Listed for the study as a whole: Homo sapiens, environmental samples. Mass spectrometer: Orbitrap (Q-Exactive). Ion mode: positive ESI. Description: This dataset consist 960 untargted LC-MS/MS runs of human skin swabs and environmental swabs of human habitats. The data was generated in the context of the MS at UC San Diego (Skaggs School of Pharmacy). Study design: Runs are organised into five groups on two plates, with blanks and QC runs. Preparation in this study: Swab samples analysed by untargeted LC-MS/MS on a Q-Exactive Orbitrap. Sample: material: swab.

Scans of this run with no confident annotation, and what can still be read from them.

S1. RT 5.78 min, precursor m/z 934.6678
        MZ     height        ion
   87.0446        5.0  C4H7O2+
   89.0602       22.8  C4H9O2+
  133.0860       14.4
  177.1120        4.2
  283.2629      100.0 C18H35O2+
  284.2662       20.5
Likely CCCCCCCCCCCCCCCC(=O)OCCOCCOCCOCCOCCOCCOCCOCCOCCOCCOCCOCCOCCOCCOCCO or a close isomer (C46H92O17, [M+NH4]+). (p = 0.71).
Possible structures for C46H92O17 [M+NH4]+ (probability): CCCCCCCCCCCCCCCC(=O)OCCOCCOCCOCCOCCOCCOCCOCCOCCOCCOCCOCCOCCOCCOCCO: 0.71; not listed: 0.29

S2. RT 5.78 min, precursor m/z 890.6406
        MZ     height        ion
   87.0446        4.2  C4H7O2+
   89.0602       22.2  C4H9O2+
  133.0860       13.8
  177.1121        4.1
  283.2629      100.0 C18H35O2+
  284.2662       21.1
Likely CCCCCCCCCCCCCCCC(=O)OCCOCCOCCOCCOCCOCCOCCOCCOCCOCCOCCOCCOCCOCCO or a close isomer (C44H88O16, [M+NH4]+). (p = 0.73).
Possible structures for C44H88O16 [M+NH4]+ (probability): CCCCCCCCCCCCCCCC(=O)OCCOCCOCCOCCOCCOCCOCCOCCOCCOCCOCCOCCOCCOCCO: 0.73; not listed: 0.27

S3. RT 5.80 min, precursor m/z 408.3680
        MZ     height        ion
   81.0704        9.5    C6H9+
   83.0861        3.0
   85.1017       16.1   C6H13+
   89.0602      100.0
   90.0636        4.9
   95.0860        3.4
   97.1016        3.8
  107.0706        7.4 C4H11O3+
  111.1171        2.5
  123.1170       56.2   C9H15+
  124.1203       11.0
  133.0860       43.7
  134.0895        2.8
  151.0965        6.4 C6H15O4+
  177.1120       11.4
  195.1226       42.9 C8H19O5+
  196.1258        4.9
  268.2269        5.3
  269.2310        2.4
  285.2780        2.2
  306.2777        2.1
  334.2737       31.2
  335.2771       20.1
  336.2803        2.4
  391.3416       33.1 C22H47O5+ (NH3 lost)
  392.3451       10.4
  408.3663       41.8 C22H50NO5+ precursor
Tentatively 2-[2-[2-(2-tetradecoxyethoxy)ethoxy]ethoxy]ethanol, CCCCCCCCCCCCCCOCCOCCOCCOCCO or a related isomer (C22H46O5, [M+NH4]+). (p = 0.50).
Possible structures for C22H46O5 [M+NH4]+ (probability): 2-[2-[2-(2-tetradecoxyethoxy)ethoxy]ethoxy]ethanol, CCCCCCCCCCCCCCOCCOCCOCCOCCO: 0.29; not listed: 0.71

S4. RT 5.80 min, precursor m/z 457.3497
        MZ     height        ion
   81.0705        2.7    C6H9+
   83.0861        1.6   C6H11+
   85.1017        3.4   C6H13+
   87.0456        1.4
   89.0602       11.2
   93.0703        2.3    C7H9+
   95.0861        3.5   C7H11+
   97.0663        1.1
   97.1025        1.4
  107.0860        1.6   C8H11+
  109.1026        2.3
  111.0456        1.1
  119.0872        2.0
  121.0650        9.4   C8H9O+
  121.1014        1.7   C9H13+
  123.1185        1.3
  125.0976        1.2
  129.0564        1.1
  133.0861        8.9
  135.1169        1.5  C10H15+
  147.0821        1.5
  149.1345        1.1
  165.0910        5.9 C10H13O2+
  177.1119        1.7
  209.1203        2.4
  247.2056        2.2 C17H27O+
  283.2678        1.2
  291.2309        1.7
  315.1800       11.8
  316.1888        1.3
  421.3463        4.9
  422.3490        1.9
  439.3585        2.4
  441.3200        2.8 C23H46NaO6+ (CH4 lost)
  447.3465        1.5
  457.3499      100.0 C24H50NaO6+ precursor
Ion formula C24H50NaO6+; adduct and structure open. Another ion of the same compound would help confirm this. (p = 0.98)

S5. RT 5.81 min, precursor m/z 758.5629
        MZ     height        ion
   87.0446        2.6
   89.0602       18.8  C4H9O2+
  133.0860       12.5
  177.1121        3.5
  283.2629      100.0 C18H35O2+
  284.2662       21.3
Likely CCCCCCCCCCCCCCCC(=O)OCCOCCOCCOCCOCCOCCOCCOCCOCCOCCOCCO or a close isomer (C38H76O13, [M+NH4]+). (p = 0.72).
Possible structures for C38H76O13 [M+NH4]+ (probability): CCCCCCCCCCCCCCCC(=O)OCCOCCOCCOCCOCCOCCOCCOCCOCCOCCOCCO: 0.72; not listed: 0.28

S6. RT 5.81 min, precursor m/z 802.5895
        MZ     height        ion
   87.0446        4.1  C4H7O2+
   89.0602       23.2  C4H9O2+
  133.0860       14.7
  177.1121        4.4
  283.2630      100.0 C18H35O2+
  284.2662       21.3
Likely CCCCCCCCCCCCCCCC(=O)OCCOCCOCCOCCOCCOCCOCCOCCOCCOCCOCCOCCO or a close isomer (C40H80O14, [M+NH4]+). (p = 0.72).
Possible structures for C40H80O14 [M+NH4]+ (probability): CCCCCCCCCCCCCCCC(=O)OCCOCCOCCOCCOCCOCCOCCOCCOCCOCCOCCOCCO: 0.72; not listed: 0.28

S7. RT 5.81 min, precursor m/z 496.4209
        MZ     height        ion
   83.0861        4.5   C6H11+
   85.1018       16.0   C6H13+
   87.0445        4.3  C4H7O2+
   89.0602      100.0
   90.0635        3.4
   97.1016        4.0   C7H13+
   99.1173        2.6
  111.1169        3.2
  117.0912        2.9
  123.1170        4.1   C9H15+
  133.0860       58.4
  134.0893        3.8
  177.1121       18.9
  195.1221        2.5
  221.1385        2.7
  239.1492        2.8
  283.1748       17.1 C12H27O7+
  283.2628        7.5
  284.1775        2.4
  285.2788        5.6
  447.3456        2.5
  479.3940       16.0 C26H55O7+ (NH3 lost)
  480.3969        5.8
C26H58NO7+; most likely C26H54O7 as [M+NH4]+. No structure assigned. (p = 0.87).
Possible structures for C26H54O7 [M+NH4]+ (probability): 3,6,9,12,15,18-Hexaoxadotriacontan-1-ol, CCCCCCCCCCCCCCOCCOCCOCCOCCOCCOCCO: 0.30; CCCCCCCCCCCCC(C)OCCOCCOCCOCCOCCOCCO (in silico): 0.07; not listed: 0.63

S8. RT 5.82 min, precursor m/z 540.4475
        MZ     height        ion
   81.0705        2.7
   83.0861        4.7   C6H11+
   85.1017       16.3   C6H13+
   87.0446        7.3  C4H7O2+
   89.0602      100.0
   90.0636        5.2
   97.1016        5.0   C7H13+
   99.1172        2.2
  101.0602        2.8
  107.0706        2.7
  111.1173        3.3
  117.0912        6.0 C6H13O2+
  129.0913        3.1
  133.0860       59.5
  134.0893        4.3
  143.1066        2.5
  177.1121       19.0
  178.1151        2.1
  221.1378        3.7
  239.1485        2.5
  283.1761        2.8
  283.2630       13.9 C18H35O2+
  284.2664       13.8
  285.2754        5.1
  327.2009        9.7 C14H31O8+
  329.3049        2.9
  447.3470        2.9
  523.4213        9.7 C28H59O8+ (NH3 lost)
  524.4237        4.6
Tentatively CCCCCCCCCCCCCCOCCOCCOCCOCCOCCOCCOCCO or a related isomer (C28H58O8, [M+NH4]+). (p = 0.52).
Possible structures for C28H58O8 [M+NH4]+ (probability): CCCCCCCCCCCCCCOCCOCCOCCOCCOCCOCCOCCO: 0.52; not listed: 0.48

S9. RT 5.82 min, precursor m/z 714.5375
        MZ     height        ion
   87.0446        2.5
   89.0602       18.5  C4H9O2+
  133.0859       11.7
  177.1121        3.4
  283.2629      100.0 C18H35O2+
  284.2662       21.6
Likely CCCCCCCCCCCCCCCC(=O)OCCOCCOCCOCCOCCOCCOCCOCCOCCOCCO or a close isomer (C36H72O12, [M+NH4]+). (p = 0.74).
Possible structures for C36H72O12 [M+NH4]+ (probability): CCCCCCCCCCCCCCCC(=O)OCCOCCOCCOCCOCCOCCOCCOCCOCCOCCO: 0.74; not listed: 0.26

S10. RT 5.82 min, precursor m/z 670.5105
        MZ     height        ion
   89.0602       15.8  C4H9O2+
  133.0860       10.0
  177.1121        2.9
  283.2629      100.0 C18H35O2+
  284.2662       22.1
Likely CCCCCCCCCCCCCCCC(=O)OCCOCCOCCOCCOCCOCCOCCOCCOCCO or a close isomer (C34H68O11, [M+NH4]+). (p = 0.71).
Possible structures for C34H68O11 [M+NH4]+ (probability): CCCCCCCCCCCCCCCC(=O)OCCOCCOCCOCCOCCOCCOCCOCCOCCO: 0.71; not listed: 0.29

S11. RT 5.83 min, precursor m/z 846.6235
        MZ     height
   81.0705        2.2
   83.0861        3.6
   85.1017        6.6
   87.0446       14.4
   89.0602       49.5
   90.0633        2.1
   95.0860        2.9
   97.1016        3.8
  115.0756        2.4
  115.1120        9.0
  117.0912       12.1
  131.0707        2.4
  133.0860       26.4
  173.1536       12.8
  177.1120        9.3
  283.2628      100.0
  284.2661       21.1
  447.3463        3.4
By mass alone: 173.1536 C10H21O2+, 117.0912 C6H13O2+, 115.1120 C7H15O+, 89.0602 C4H9O2+, 87.0446 C4H7O2+, 85.1017 C6H13+. Often a marker: 89.0602 (polyethylene glycol unit); isomers are possible. No formula scored well. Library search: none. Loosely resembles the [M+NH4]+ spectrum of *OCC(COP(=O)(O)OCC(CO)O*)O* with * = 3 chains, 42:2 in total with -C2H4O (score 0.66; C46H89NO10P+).

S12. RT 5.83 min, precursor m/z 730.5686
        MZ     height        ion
   83.0861        4.4   C6H11+
   85.1017       16.7   C6H13+
   87.0446       10.4  C4H7O2+
   89.0602      100.0  C4H9O2+
   90.0635        4.5
   97.1016        5.8   C7H13+
  111.1171        3.6
  117.0912        9.4 C6H13O2+
  131.0703        3.4
  133.0860       57.7
  134.0893        3.9
  161.1172        2.2
  177.1121       19.0
  221.1381        3.4
  299.2941        4.3 C19H39O2+
  343.3204        2.8
  447.3470        2.2
  713.5405        2.8
  730.5690        3.4 C37H80NO12+ precursor
Tentatively CCCCCCCCCCCCCCCOCCOCCOCCOCCOCCOCCOCCOCCOCCOCCOCCO or a related isomer (C37H76O12, [M+NH4]+). Class: Organooxygen compounds. (p = 0.52).
Possible structures for C37H76O12 [M+NH4]+ (probability): CCCCCCCCCCCCCCCOCCOCCOCCOCCOCCOCCOCCOCCOCCOCCOCCO: 0.41; not listed: 0.59

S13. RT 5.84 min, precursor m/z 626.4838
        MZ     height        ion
   89.0602       14.7  C4H9O2+
  133.0860        9.8
  177.1121        3.1
  269.2473        2.2
  283.2630      100.0 C18H35O2+
  284.2662       22.5
Likely CCCCCCCCCCCCCCCC(=O)OCCOCCOCCOCCOCCOCCOCCOCCO or a close isomer (C32H64O10, [M+NH4]+). Class: Fatty Acyls. (p = 0.79).
Possible structures for C32H64O10 [M+NH4]+ (probability): CCCCCCCCCCCCCCCC(=O)OCCOCCOCCOCCOCCOCCOCCOCCO: 0.79; not listed: 0.21

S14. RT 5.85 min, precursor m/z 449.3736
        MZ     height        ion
   81.0704        7.5    C6H9+
  123.1169      100.0   C9H15+
  124.1202       10.9
  182.1538       15.6 C11H20NO+
  183.1572        2.2
  268.2267        2.7
  334.2736       19.6 C21H36NO2+
  335.2770        5.5
Tentatively CCCCCCCCCCCCC1CC(=O)N(C2CC(C)(C)N(C(C)=O)C(C)(C)C2)C1=O or a related isomer (C27H48N2O3, [M+H]+). Class: Pyrrolidines. (p = 0.52).
Possible structures for C27H48N2O3 [M+H]+ (probability): CCCCCCCCCCCCC1CC(=O)N(C2CC(C)(C)N(C(C)=O)C(C)(C)C2)C1=O: 0.52; CCCCCCCCCCCCC1CC(=O)N(C2CCC(C)(C)N(C(C)=O)C2(C)C)C1=O: 0.06; CCCCCCCCCC(CC)c1cc(O)n(C2CC(C)(C)N(C(C)=O)C(C)(C)C2)c1O: 0.03; not listed: 0.39

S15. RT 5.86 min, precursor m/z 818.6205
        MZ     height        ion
   83.0861        5.2   C6H11+
   85.1017       15.8   C6H13+
   87.0446       14.6  C4H7O2+
   89.0602      100.0  C4H9O2+
   90.0635        4.0
   97.1016        5.8   C7H13+
  107.0705        2.2
  111.1171        3.1
  117.0912       12.6 C6H13O2+
  131.0704        4.5 C6H11O3+
  133.0860       53.6
  134.0894        3.6
  161.1171        2.3
  175.0968        2.7
  177.1120       16.3
  221.1382        2.7
  299.2941        4.2 C19H39O2+
  343.3198        2.5
  447.3465        3.4
  818.6235        3.4 C41H88NO14+ precursor
C41H88NO14+; most likely C41H84O14 as [M+NH4]+. No structure assigned. (p = 0.83).
Possible structures for C41H84O14 [M+NH4]+ (probability): CCCCCCCCCCCCCCCOCCOCCOCCOCCOCCOCCOCCOCCOCCOCCOCCOCCOCCO: 0.50; not listed: 0.50

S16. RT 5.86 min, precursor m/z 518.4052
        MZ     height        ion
   81.0704       10.5    C6H9+
   83.0860       14.5   C6H11+
   85.1017       10.7   C6H13+
   87.0446        8.1  C4H7O2+
   89.0602       17.1
   95.0859       11.6   C7H11+
   97.1016       29.2   C7H13+
  103.0393        6.7  C4H7O3+
  107.0870        8.7
  109.1016        8.9   C8H13+
  111.0805        3.5
  123.1172        3.1
  125.0962       38.1  C8H13O+
  126.0997        4.4
  133.0860        9.4
  135.0820        4.9
  143.1066        4.8 C8H15O2+
  153.0917        3.3
  171.1013        9.6 C9H15O3+
  177.1123        4.3
  189.1120       46.2 C9H17O4+
  190.1155        5.2
  215.1311        2.8
  227.1276      100.0 C12H19O4+
  228.1310       14.5
  239.2365        4.0
  245.1143        3.0
  245.1381       59.9 C12H21O5+
  246.1420        8.8
  283.2626       12.2
  309.2787       15.8 C20H37O2+
  313.2733       64.6 C19H37O3+
  314.2767       16.7
  483.3677       62.4 C28H51O6+ (H2O + NH3 lost)
  484.3718       24.2
  485.3768        3.8
Tentative composition C28H56NO7+.
